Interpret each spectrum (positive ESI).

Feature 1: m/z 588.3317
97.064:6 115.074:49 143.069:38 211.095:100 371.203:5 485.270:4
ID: C29H50NO11+; most likely C29H46O11 as [M+NH4]+. No structure assigned. Retention time: 5.2 min.
Peak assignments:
  97.064 C6H9O+
  115.074 C6H11O2+
  143.069 C7H11O3+
  211.095 C11H15O4+
  371.203 C19H31O7+
  485.270 C25H41O9+

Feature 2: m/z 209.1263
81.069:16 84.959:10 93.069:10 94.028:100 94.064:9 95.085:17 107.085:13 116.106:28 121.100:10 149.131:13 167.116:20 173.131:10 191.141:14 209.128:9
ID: Tentative composition C11H17N2O2+. This spectrum alone may not be enough to confirm it. Retention time: 3.4 min.
Peak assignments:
  81.069 C6H9+
  93.069 C7H9+
  94.028 C5H4NO+
  94.064 C6H8N+
  95.085 C7H11+
  107.085 C8H11+
  116.106 C6H14NO+
  121.100 C9H13+
  167.116 C9H15N2O+
  209.128 C11H17N2O2+ (precursor)

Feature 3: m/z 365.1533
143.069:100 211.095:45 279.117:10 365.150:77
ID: Tentative formulas, best first: C17H26NaO7+, score 0.17. Small ions: 143.069 C7H11O3+. Retention time: 4.1 min.

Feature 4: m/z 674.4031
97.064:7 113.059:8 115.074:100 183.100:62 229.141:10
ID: Tentative composition C34H60NO12+. Retention time: 5.7 min.
Peak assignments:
  97.064 C6H9O+
  113.059 C6H9O2+
  115.074 C6H11O2+
  183.100 C10H15O3+
  229.141 C12H21O4+

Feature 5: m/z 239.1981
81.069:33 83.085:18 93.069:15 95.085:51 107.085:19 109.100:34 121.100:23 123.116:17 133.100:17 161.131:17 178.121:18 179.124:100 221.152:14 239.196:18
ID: Ion formula C15H27O2+; adduct and structure open. Retention time: 3.7 min.
Peak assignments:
  81.069 C6H9+
  83.085 C6H11+
  93.069 C7H9+
  95.085 C7H11+
  107.085 C8H11+
  109.100 C8H13+
  121.100 C9H13+
  123.116 C9H15+
  161.131 C12H17+
  239.196 C15H27O2+ (precursor)

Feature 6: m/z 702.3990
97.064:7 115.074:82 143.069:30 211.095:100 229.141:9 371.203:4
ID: Tentative composition C35H60NO13+. Retention time: 5.6 min.
Peak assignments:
  97.064 C6H9O+
  115.074 C6H11O2+
  143.069 C7H11O3+
  211.095 C11H15O4+
  229.141 C12H21O4+
  371.203 C19H31O7+

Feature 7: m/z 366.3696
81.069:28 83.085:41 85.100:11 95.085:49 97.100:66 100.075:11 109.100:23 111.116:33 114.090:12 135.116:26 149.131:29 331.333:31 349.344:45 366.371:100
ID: C24H48NO+; most likely C24H47NO as [M+H]+. No structure assigned. Class: Fatty Acyls. Retention time: 7.7 min.
Peak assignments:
  81.069 C6H9+
  83.085 C6H11+
  85.100 C6H13+
  95.085 C7H11+
  97.100 C7H13+
  100.075 C5H10NO+
  109.100 C8H13+
  111.116 C8H15+
  114.090 C6H12NO+
  135.116 C10H15+
  149.131 C11H17+
  331.333 C24H43+
  349.344 C24H45O+
  366.371 C24H48NO+ (precursor)

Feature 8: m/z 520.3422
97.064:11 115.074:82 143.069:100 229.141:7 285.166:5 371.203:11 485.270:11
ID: Tentative formulas, best first: C26H50NO9+, score 0.38. Small ions: 143.069 C7H11O3+, 115.074 C6H11O2+, 97.064 C6H9O+. Retention time: 4.2 min.

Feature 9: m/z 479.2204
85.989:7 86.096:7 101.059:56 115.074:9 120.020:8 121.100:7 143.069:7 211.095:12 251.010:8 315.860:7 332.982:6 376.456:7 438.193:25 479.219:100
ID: Small ions: 143.069 C7H11O3+, 121.100 C9H13+, 115.074 C6H11O2+, 101.059 C5H9O2+, 86.096 C5H12N+. Retention time: 4.7 min.

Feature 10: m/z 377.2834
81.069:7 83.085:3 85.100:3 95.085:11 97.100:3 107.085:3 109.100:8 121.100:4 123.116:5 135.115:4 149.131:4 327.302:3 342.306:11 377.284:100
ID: Small ions: 149.131 C11H17+, 135.115 C10H15+, 123.116 C9H15+, 121.100 C9H13+, 109.100 C8H13+, 107.085 C8H11+, 97.100 C7H13+, 95.085 C7H11+, 85.100 C6H13+, 83.085 C6H11+, 81.069 C6H9+. Retention time: 6.8 min.

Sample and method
Source: Homo sapiens
MS platform: Q Exactive
Study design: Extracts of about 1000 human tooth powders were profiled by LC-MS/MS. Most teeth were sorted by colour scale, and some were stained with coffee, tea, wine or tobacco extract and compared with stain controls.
Extract: methanol-water (1:1)
Clinical group: no disease reported
Material: tooth powder
Method: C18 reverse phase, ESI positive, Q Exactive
Project: phase2 1000 teeth
Keywords: Teeth, Stains
